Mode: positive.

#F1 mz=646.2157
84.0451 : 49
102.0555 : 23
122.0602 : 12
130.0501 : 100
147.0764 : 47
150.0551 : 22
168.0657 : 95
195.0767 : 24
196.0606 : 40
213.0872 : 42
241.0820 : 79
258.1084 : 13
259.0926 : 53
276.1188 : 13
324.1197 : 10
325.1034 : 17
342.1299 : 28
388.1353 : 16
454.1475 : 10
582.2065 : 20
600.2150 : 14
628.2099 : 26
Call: By mass alone: 168.0657 C8H10NO3+, 150.0551 C8H8NO2+, 147.0764 C5H11N2O3+, 130.0501 C5H8NO3+, 122.0602 C7H8NO+, 102.0555 C4H8NO2+, 84.0451 C4H6NO+. No formula scored well. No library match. RT 1.0 min.

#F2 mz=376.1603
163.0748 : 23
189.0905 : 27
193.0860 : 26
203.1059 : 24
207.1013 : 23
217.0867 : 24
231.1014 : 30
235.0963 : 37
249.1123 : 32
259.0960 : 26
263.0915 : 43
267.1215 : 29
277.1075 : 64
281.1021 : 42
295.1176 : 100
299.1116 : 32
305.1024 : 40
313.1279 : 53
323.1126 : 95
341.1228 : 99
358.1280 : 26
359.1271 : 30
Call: Ion C16H26NO9+, likely [M+NH4]+ of C16H22O9; structure open. RT 3.9 min.
Peaks: m/z 358.1280 C16H22O9+•; m/z 323.1126 C16H19O7+ (loss of 2 H2O + NH3); m/z 305.1024 C16H17O6+ (loss of H9NO3); m/z 281.1021 C14H17O6+ (loss of C2H9NO3); m/z 277.1075 C15H17O5+ (loss of CH9NO4); m/z 263.0915 C14H15O5+; m/z 249.1123 C14H17O4+; m/z 235.0963 C13H15O4+; m/z 231.1014 C14H15O3+; m/z 217.0867 C13H13O3+; m/z 207.1013 C12H15O3+; m/z 193.0860 C11H13O3+

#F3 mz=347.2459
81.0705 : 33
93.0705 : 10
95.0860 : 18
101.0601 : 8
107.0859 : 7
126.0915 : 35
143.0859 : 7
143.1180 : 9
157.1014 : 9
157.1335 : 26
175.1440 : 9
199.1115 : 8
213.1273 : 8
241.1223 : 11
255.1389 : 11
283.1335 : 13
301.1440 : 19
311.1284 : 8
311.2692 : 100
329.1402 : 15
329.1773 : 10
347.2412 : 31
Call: Losses from the precursor: HCl to 311.2692. By mass alone: 157.1014 C12H13+, 143.1180 C7H15N2O+, 143.0859 C11H11+, 126.0915 C7H12NO+, 107.0859 C8H11+, 101.0601 C5H9O2+, 95.0860 C7H11+, 93.0705 C7H9+, 81.0705 C6H9+. No formula scored well. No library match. RT 5.4 min.

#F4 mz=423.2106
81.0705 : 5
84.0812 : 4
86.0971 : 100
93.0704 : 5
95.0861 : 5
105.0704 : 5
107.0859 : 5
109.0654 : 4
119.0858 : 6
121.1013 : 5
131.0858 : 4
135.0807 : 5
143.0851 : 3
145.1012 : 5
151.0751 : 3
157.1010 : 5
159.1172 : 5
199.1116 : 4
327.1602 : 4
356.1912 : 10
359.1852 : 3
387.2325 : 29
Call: By mass alone: 119.0858 C9H11+, 107.0859 C8H11+, 95.0861 C7H11+, 93.0704 C7H9+, 86.0971 C5H12N+, 81.0705 C6H9+. No formula scored well. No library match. RT 7.7 min.

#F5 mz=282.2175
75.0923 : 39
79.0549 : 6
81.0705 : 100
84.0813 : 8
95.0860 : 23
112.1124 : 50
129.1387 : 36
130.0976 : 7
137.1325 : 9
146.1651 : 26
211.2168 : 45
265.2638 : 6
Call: Tentative composition C15H28N3O2+. RT 8.1 min.
Peaks: m/z 211.2168 C13H27N2+ (loss of C2HNO2); m/z 146.1651 C7H20N3+; m/z 137.1325 C10H17+; m/z 130.0976 C5H12N3O+; m/z 129.1387 C7H17N2+; m/z 112.1124 C7H14N+; m/z 95.0860 C7H11+; m/z 84.0813 C5H10N+; m/z 81.0705 C6H9+; m/z 79.0549 C6H7+; m/z 75.0923 C3H11N2+

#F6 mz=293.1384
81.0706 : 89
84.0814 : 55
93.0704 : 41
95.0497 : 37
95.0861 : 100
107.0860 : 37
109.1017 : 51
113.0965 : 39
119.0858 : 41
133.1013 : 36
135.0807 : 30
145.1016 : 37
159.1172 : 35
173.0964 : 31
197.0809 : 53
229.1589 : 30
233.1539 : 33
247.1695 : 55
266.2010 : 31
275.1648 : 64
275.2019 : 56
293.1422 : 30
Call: By mass alone: 159.1172 C12H15+, 135.0807 C9H11O+, 119.0858 C9H11+, 113.0965 C7H13O+, 109.1017 C8H13+, 107.0860 C8H11+, 95.0861 C7H11+, 95.0497 C6H7O+, 93.0704 C7H9+, 84.0814 C5H10N+, 81.0706 C6H9+. No formula scored well. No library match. RT 8.9 min.

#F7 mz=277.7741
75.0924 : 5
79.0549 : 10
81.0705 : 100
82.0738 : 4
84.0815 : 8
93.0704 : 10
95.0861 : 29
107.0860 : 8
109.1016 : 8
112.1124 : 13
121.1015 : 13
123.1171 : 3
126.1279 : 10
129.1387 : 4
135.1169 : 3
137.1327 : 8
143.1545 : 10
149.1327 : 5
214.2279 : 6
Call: By mass alone: 75.0924 C3H11N2+. No formula scored well. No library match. RT 9.0 min.

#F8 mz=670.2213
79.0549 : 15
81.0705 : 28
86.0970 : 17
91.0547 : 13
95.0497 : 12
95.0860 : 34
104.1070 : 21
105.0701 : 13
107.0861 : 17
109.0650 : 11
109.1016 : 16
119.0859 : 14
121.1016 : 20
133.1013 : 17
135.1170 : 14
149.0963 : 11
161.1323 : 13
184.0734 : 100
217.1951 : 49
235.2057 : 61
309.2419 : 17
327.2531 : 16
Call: By mass alone: 149.0963 C10H13O+, 135.1170 C10H15+, 119.0859 C9H11+, 109.1016 C8H13+, 109.0650 C7H9O+, 107.0861 C8H11+, 105.0701 C8H9+, 104.1070 C5H14NO+, 95.0860 C7H11+, 95.0497 C6H7O+, 91.0547 C7H7+, 86.0970 C5H12N+, 81.0705 C6H9+, 79.0549 C6H7+. No formula scored well. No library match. RT 10.4 min.

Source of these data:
Source given for the study: environmental samples
MS platform: Q Exactive
Preparation in this study: Seawater dissolved organic matter extracted on PPL solid-phase cartridges; non-targeted LC-MS/MS on a Q Exactive.
Material: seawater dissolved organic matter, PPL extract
Extract: PPL solid-phase extraction
Setting: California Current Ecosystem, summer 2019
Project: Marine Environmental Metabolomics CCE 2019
